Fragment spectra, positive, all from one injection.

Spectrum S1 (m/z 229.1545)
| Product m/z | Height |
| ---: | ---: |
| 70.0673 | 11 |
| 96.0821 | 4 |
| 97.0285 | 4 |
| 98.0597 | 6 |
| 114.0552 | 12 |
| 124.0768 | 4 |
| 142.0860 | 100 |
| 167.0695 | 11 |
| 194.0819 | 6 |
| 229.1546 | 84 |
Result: Composition C11H21N2O3+; not identified further. This scan alone may not settle the call. (p = 0.97). RT 23 s.
Ranked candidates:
- Tmap, CC(C(=O)N1CCCC1C(=O)[O-])[N+](C)(C)C as [M]+ (30%)
- C[N+](C)(C)CCC(=O)N1CCCC1C(=O)O as [M]+ (in silico) (3%)
- other (67%)
Peak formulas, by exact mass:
- m/z 97.0285 C5H5O2+ (loss of C6H16N2O)
- m/z 98.0597 C5H8NO+ (loss of C6H13NO2)
- m/z 114.0552 C5H8NO2+ (loss of C6H13NO)
- m/z 124.0768 C7H10NO+ (loss of C4H11NO2)
- m/z 142.0860 C7H12NO2+ (loss of C4H9NO)
- m/z 229.1546 C11H21N2O3+ precursor

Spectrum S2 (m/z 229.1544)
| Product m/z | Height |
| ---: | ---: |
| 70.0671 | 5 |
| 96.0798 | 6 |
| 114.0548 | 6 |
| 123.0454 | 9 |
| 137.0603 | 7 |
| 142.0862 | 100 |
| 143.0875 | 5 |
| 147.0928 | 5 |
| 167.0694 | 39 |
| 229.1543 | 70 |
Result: [M]+ of C11H21N2O3; best candidate, uncertain: Tmap, CC(C(=O)N1CCCC1C(=O)[O-])[N+](C)(C)C. This scan alone may not settle the call. (p = 0.63). RT 26 s.
Ranked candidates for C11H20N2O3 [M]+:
- Tmap, CC(C(=O)N1CCCC1C(=O)[O-])[N+](C)(C)C (63%)
- other (37%)
Peak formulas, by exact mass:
- m/z 114.0548 C5H8NO2+ (loss of C6H13NO)
- m/z 137.0603 C8H9O2+ (loss of C3H12N2O)
- m/z 142.0862 C7H12NO2+ (loss of C4H9NO)
- m/z 147.0928 C9H11N2+ (loss of C2H10O3)
- m/z 229.1543 C11H21N2O3+ precursor

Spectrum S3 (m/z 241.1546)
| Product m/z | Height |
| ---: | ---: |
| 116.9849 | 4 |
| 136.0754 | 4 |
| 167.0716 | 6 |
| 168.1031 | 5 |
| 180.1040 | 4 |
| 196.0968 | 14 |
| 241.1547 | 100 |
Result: Tentative composition C12H21N2O3+. (p = 0.50). RT 27 s.
Peak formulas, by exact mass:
- m/z 136.0754 C8H10NO+ (loss of C4H11NO2)
- m/z 168.1031 C9H14NO2+ (loss of C3H7NO)
- m/z 196.0968 C10H14NO3+ (loss of C2H7N)
- m/z 241.1547 C12H21N2O3+ precursor

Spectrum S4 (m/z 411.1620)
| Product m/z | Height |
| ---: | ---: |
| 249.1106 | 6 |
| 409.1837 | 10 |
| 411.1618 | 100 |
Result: Ion C18H28NaO9+, likely [M+Na]+ of C18H28O9; structure open. RT 192 s.

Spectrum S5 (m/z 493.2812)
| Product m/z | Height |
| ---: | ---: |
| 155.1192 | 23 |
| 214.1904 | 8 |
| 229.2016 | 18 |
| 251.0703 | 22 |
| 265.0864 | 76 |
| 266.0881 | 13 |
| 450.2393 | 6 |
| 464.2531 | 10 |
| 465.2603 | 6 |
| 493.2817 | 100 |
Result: [M+H]+ of C28H36N4O4; a weak lead is O=C1C2c3cc(ccc3OC2c2ccc(O)cc2)C2CC(O)=NCCCN1CCCCNCCCN2 or something close to it. (p = 0.51). RT 208 s.
Ranked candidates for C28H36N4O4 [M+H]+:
- O=C1C2c3cc(ccc3OC2c2ccc(O)cc2)C2CC(O)=NCCCN1CCCCNCCCN2 (35%)
- O=C1CC2NCCCNCCCCN(CCCN1)C(=O)C=Cc1ccc(O)c(c1)Oc1ccc2cc1 (12%)
- O=C1CC2NCCCNCCCCN(CCCN1)C(=O)C1c3c(cccc32)OC1c1ccc(O)cc1 (11%)
- O=C1CC2NCCCCNCCCN(CCCN1)C(=O)C1c3cc2ccc3OC1c1ccc(O)cc1 (6%)
- other (36%)
Peak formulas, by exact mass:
- m/z 229.2016 C11H25N4O+
- m/z 251.0703 C16H11O3+
- m/z 265.0864 C17H13O3+
- m/z 450.2393 C26H32N3O4+ (loss of C2H5N)
- m/z 464.2531 C27H34N3O4+ (loss of CH3N)
- m/z 493.2817 C28H37N4O4+ precursor

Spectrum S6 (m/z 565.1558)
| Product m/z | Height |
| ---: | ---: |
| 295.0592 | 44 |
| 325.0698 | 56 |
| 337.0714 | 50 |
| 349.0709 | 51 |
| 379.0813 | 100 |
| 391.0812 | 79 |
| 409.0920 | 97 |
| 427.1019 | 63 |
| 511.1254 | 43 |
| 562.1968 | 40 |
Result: Composition C26H29O14+; not identified further. RT 215 s.

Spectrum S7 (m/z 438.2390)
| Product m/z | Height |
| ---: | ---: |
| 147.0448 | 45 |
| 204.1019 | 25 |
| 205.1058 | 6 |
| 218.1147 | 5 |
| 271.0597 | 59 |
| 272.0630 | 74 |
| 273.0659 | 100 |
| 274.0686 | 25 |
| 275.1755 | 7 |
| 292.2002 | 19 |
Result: Composition C25H32N3O4+; not identified further. Much of the strong signal is not assigned to this ion. RT 232 s.

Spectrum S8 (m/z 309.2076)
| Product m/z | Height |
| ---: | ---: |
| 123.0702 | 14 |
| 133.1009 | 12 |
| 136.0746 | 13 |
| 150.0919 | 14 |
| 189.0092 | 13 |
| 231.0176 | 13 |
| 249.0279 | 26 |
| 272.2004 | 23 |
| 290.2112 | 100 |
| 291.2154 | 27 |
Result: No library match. No confident formula. Small ions: 133.1009 C10H13+. RT 258 s.

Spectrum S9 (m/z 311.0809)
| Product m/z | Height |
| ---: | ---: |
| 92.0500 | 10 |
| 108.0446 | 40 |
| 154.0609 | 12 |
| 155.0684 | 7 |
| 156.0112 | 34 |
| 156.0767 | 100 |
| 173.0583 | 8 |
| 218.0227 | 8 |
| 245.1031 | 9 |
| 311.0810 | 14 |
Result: [M+H]+ of C12H14N4O4S, probably Sulfadimethoxine, COc1cc(NS(=O)(=O)c2ccc(N)cc2)nc(OC)n1. Class: Benzene and substituted derivatives. (p = 0.79). RT 264 s.
Ranked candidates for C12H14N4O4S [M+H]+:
- Sulfadimethoxine, COc1cc(NS(=O)(=O)c2ccc(N)cc2)nc(OC)n1 (79%)
- sulphamoprine, COc1cc(OC)nc(NS(=O)(=O)c2ccc(N)cc2)n1 (9%)
- Sulfadoxine, COc1ncnc(NS(=O)(=O)c2ccc(N)cc2)c1OC (5%)
- other (7%)
Peak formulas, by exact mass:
- m/z 92.0500 C6H6N+
- m/z 108.0446 C6H6NO+
- m/z 154.0609 C6H8N3O2+ (loss of C6H7NO2S)
- m/z 156.0112 C6H6NO2S+ (loss of C6H9N3O2)
- m/z 156.0767 C6H10N3O2+ (loss of C6H5NO2S)
- m/z 218.0227 C6H8N3O4S+ (loss of C6H7N)
- m/z 245.1031 C12H13N4O2+ (loss of H2O2S)
- m/z 311.0810 C12H15N4O4S+ precursor

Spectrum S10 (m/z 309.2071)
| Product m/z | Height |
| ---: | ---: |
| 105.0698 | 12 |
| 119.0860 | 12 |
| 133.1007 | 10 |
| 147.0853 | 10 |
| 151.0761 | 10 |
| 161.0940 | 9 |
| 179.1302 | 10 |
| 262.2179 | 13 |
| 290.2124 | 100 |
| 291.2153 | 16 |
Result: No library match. No confident formula. Small ions: 151.0761 C9H11O2+, 133.1007 C10H13+, 119.0860 C9H11+, 105.0698 C8H9+. RT 287 s.

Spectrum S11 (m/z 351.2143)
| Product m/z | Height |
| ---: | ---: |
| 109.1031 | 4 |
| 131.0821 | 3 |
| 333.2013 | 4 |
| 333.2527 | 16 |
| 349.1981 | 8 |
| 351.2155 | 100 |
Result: Tentative composition C18H32NaO5+. This scan alone may not settle the call. RT 310 s.

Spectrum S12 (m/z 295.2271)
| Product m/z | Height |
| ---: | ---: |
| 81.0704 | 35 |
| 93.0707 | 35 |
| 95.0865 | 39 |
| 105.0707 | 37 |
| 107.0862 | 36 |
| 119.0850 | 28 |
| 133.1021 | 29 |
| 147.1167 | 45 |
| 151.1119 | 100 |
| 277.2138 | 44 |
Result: Ion C18H31O3+, likely [M+H]+ of C18H30O3; structure open. (p = 0.87). RT 312 s.
Peak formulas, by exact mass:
- m/z 81.0704 C6H9+
- m/z 93.0707 C7H9+
- m/z 95.0865 C7H11+
- m/z 105.0707 C8H9+ (loss of C10H22O3)
- m/z 107.0862 C8H11+ (loss of C10H20O3)
- m/z 119.0850 C9H11+ (loss of C9H20O3)
- m/z 133.1021 C10H13+ (loss of C8H18O3)
- m/z 147.1167 C11H15+ (loss of C7H16O3)
- m/z 151.1119 C10H15O+ (loss of C8H16O2)

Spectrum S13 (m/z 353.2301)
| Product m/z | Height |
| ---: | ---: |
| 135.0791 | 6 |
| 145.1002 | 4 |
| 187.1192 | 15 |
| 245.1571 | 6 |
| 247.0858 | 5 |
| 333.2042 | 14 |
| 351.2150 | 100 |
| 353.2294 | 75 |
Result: Tentative composition C18H34NaO5+. This scan alone may not settle the call. RT 316 s.

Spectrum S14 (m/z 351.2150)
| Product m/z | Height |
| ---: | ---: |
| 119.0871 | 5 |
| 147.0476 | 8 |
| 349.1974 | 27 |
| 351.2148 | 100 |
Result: Tentative composition C18H32NaO5+. This scan alone may not settle the call. RT 319 s.

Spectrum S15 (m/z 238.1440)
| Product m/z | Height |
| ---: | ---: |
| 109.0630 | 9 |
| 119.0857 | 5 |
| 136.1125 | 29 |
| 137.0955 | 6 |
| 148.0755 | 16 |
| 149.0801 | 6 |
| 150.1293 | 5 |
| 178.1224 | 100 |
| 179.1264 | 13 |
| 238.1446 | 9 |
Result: Ion C13H20NO3+, likely [M+H]+ of C13H19NO3; structure open. (p = 0.85). RT 326 s.
Peak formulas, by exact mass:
- m/z 119.0857 C9H11+ (loss of C4H9NO3)
- m/z 136.1125 C9H14N+ (loss of C4H6O3)
- m/z 137.0955 C9H13O+ (loss of C4H7NO2)
- m/z 148.0755 C9H10NO+ (loss of C4H10O2)
- m/z 178.1224 C11H16NO+ (loss of C2H4O2)
- m/z 238.1446 C13H20NO3+ precursor

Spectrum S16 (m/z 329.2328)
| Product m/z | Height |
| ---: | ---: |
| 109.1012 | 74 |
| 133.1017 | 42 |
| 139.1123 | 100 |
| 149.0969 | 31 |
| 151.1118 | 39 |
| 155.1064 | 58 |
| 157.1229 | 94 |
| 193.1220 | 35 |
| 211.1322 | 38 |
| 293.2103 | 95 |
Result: Ion C18H33O5+, likely [M+H]+ of C18H32O5; structure open. (p = 0.81). RT 329 s.
Peak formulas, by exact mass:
- m/z 109.1012 C8H13+
- m/z 133.1017 C10H13+ (loss of C8H20O5)
- m/z 139.1123 C9H15O+ (loss of C9H18O4)
- m/z 149.0969 C10H13O+ (loss of C8H20O4)
- m/z 151.1118 C10H15O+ (loss of C8H18O4)
- m/z 155.1064 C9H15O2+ (loss of C9H18O3)
- m/z 157.1229 C9H17O2+ (loss of C9H16O3)
- m/z 211.1322 C12H19O3+ (loss of C6H14O2)
- m/z 293.2103 C18H29O3+ (loss of 2 H2O)

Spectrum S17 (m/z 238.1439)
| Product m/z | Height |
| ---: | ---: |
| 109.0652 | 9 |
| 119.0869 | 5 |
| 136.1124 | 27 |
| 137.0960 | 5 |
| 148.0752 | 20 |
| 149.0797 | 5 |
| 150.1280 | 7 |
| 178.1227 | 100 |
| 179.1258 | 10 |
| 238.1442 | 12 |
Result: Ion C13H20NO3+, likely [M+H]+ of C13H19NO3; structure open. (p = 0.86). RT 330 s.
Peak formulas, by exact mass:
- m/z 109.0652 C7H9O+ (loss of C6H11NO2)
- m/z 136.1124 C9H14N+ (loss of C4H6O3)
- m/z 137.0960 C9H13O+ (loss of C4H7NO2)
- m/z 148.0752 C9H10NO+ (loss of C4H10O2)
- m/z 150.1280 C10H16N+ (loss of C3H4O3)
- m/z 178.1227 C11H16NO+ (loss of C2H4O2)
- m/z 238.1442 C13H20NO3+ precursor

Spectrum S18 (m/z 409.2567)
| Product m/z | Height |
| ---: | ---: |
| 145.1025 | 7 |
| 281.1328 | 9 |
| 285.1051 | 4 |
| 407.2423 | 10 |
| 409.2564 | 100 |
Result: Tentative composition C21H38NaO6+. RT 354 s.

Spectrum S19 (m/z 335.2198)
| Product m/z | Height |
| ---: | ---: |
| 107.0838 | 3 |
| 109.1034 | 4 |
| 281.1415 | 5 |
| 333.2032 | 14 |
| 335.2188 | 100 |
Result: Ion C18H32NaO4+, likely [M+Na]+ of C18H32O4; structure open. RT 362 s.

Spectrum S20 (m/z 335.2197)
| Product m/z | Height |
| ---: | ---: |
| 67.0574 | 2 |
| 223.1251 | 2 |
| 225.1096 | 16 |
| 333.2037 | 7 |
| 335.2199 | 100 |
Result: Ion C18H32NaO4+, likely [M+Na]+ of C18H32O4; structure open. (p = 0.74). RT 372 s.
Peak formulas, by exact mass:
- m/z 225.1096 C10H18NaO4+ (loss of C8H14)
- m/z 335.2199 C18H32NaO4+ precursor

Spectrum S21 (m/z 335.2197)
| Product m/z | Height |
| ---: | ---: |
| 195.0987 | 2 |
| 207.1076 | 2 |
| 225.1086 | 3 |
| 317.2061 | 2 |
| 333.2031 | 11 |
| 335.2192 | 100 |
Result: Ion C18H32NaO4+, likely [M+Na]+ of C18H32O4; structure open. RT 373 s.

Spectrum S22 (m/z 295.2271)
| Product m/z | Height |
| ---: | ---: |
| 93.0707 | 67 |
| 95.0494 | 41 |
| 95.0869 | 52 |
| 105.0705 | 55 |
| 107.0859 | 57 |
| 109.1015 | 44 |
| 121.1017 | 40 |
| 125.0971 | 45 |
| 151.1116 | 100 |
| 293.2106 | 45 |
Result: Ion C18H31O3+, likely [M+H]+ of C18H30O3; structure open. Class: Fatty Acyls. (p = 0.94). RT 386 s.
Peak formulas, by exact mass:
- m/z 93.0707 C7H9+
- m/z 95.0494 C6H7O+
- m/z 105.0705 C8H9+ (loss of C10H22O3)
- m/z 107.0859 C8H11+ (loss of C10H20O3)
- m/z 109.1015 C8H13+ (loss of C10H18O3)
- m/z 121.1017 C9H13+ (loss of C9H18O3)
- m/z 125.0971 C8H13O+ (loss of C10H18O2)
- m/z 151.1116 C10H15O+ (loss of C8H16O2)

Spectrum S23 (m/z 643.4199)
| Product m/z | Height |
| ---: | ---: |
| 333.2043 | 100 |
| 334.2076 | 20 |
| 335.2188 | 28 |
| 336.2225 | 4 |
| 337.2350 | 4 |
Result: Tentative composition C36H60NaO8+. This scan alone may not settle the call. (p = 0.80). RT 407 s.
Peak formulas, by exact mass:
- m/z 333.2043 C18H30NaO4+
- m/z 335.2188 C18H32NaO4+
- m/z 337.2350 C18H34NaO4+

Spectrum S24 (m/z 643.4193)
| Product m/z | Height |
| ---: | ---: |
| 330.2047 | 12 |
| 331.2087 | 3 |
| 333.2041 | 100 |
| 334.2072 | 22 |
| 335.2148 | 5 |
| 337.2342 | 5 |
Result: Tentative composition C36H60NaO8+. (p = 0.82). RT 410 s.
Peak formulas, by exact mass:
- m/z 333.2041 C18H30NaO4+
- m/z 337.2342 C18H34NaO4+

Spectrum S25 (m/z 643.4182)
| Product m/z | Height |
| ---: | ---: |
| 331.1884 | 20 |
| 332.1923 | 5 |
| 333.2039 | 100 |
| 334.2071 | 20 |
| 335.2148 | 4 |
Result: Tentative composition C36H60NaO8+. This scan alone may not settle the call. (p = 0.80). RT 415 s.
Peak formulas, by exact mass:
- m/z 331.1884 C18H28NaO4+
- m/z 333.2039 C18H30NaO4+

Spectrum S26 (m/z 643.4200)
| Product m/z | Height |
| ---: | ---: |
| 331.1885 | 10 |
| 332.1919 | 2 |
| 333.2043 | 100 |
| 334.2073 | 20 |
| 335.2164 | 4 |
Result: Tentative composition C36H60NaO8+. This scan alone may not settle the call. (p = 0.80). RT 416 s.
Peak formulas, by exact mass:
- m/z 331.1885 C18H28NaO4+
- m/z 333.2043 C18H30NaO4+

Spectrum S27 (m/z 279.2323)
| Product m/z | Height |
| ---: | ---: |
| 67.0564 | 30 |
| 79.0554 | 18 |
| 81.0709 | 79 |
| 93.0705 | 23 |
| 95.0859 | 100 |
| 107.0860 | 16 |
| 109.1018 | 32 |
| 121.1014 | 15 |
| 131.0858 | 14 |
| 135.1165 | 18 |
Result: Probably FA 18:3, C18H30O2, as [M+H]+. (p = 0.82). RT 426 s.
Peak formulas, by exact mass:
- m/z 81.0709 C6H9+ (loss of C12H22O2)
- m/z 93.0705 C7H9+ (loss of C11H22O2)
- m/z 95.0859 C7H11+ (loss of C11H20O2)
- m/z 107.0860 C8H11+ (loss of C10H20O2)
- m/z 109.1018 C8H13+ (loss of C10H18O2)
- m/z 121.1014 C9H13+ (loss of C9H18O2)
- m/z 131.0858 C10H11+ (loss of C8H20O2)
- m/z 135.1165 C10H15+ (loss of C8H16O2)

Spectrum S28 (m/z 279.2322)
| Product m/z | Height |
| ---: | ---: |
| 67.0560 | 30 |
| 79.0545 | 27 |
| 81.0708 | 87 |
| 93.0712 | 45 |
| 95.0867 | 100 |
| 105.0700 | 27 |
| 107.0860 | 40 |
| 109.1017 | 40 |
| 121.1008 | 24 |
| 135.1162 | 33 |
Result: Probably FA 18:3, C18H30O2, as [M+H]+. (p = 0.81). RT 431 s.
Peak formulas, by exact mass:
- m/z 79.0545 C6H7+
- m/z 81.0708 C6H9+ (loss of C12H22O2)
- m/z 95.0867 C7H11+ (loss of C11H20O2)
- m/z 105.0700 C8H9+ (loss of C10H22O2)
- m/z 107.0860 C8H11+ (loss of C10H20O2)
- m/z 109.1017 C8H13+ (loss of C10H18O2)
- m/z 121.1008 C9H13+ (loss of C9H18O2)
- m/z 135.1162 C10H15+ (loss of C8H16O2)

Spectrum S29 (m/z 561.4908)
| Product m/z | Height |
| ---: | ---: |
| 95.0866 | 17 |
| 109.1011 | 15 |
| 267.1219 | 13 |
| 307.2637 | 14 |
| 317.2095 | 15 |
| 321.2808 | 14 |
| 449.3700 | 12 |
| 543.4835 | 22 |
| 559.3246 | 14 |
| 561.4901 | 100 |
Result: Tentative composition C36H65O4+. This scan alone may not settle the call. RT 440 s.

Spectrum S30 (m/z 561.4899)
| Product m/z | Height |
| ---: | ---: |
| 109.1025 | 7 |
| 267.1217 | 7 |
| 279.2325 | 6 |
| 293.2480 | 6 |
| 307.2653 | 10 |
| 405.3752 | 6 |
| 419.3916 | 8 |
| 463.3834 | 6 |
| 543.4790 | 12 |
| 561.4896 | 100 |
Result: Composition C36H65O4+; not identified further. Class: Fatty Acyls. This scan alone may not settle the call. (p = 0.97). RT 444 s.
Peak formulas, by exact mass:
- m/z 279.2325 C18H31O2+
- m/z 293.2480 C19H33O2+
- m/z 307.2653 C20H35O2+
- m/z 405.3752 C27H49O2+ (loss of C9H16O2)
- m/z 543.4790 C36H63O3+ (loss of H2O)
- m/z 561.4896 C36H65O4+ precursor

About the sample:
Source given for the study: food metagenome
Mass spectrometer: maXis
Method: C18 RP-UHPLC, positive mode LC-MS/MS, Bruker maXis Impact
Extract: ethanol
Title: GFOP - Food - Plate22 grain complex
Accession: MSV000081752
